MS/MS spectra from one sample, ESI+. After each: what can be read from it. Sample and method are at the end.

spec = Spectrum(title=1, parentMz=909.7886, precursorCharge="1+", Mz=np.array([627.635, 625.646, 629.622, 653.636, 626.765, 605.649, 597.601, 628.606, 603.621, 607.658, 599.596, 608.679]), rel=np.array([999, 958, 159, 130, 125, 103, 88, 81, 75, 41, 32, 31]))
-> The ion is C57H106NaO6+. A better scan would help confirm this. RT = 1730 s

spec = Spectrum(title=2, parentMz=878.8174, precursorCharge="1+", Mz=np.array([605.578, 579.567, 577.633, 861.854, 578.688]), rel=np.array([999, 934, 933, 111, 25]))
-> The ion is C55H108NO6+. A better scan would help confirm this. RT = 1731 s

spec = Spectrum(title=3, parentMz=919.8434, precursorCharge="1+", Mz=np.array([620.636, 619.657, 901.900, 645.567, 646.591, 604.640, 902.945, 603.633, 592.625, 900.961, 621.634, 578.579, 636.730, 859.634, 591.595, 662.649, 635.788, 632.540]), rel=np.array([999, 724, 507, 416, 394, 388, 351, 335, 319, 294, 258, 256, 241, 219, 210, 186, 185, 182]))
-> Tentative composition C57H111N2O6+. Another ion of the same compound would help confirm this. RT = 1728 s

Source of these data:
Organism or sample type: Homo sapiens
Instrument: LTQ Velos ETD
Study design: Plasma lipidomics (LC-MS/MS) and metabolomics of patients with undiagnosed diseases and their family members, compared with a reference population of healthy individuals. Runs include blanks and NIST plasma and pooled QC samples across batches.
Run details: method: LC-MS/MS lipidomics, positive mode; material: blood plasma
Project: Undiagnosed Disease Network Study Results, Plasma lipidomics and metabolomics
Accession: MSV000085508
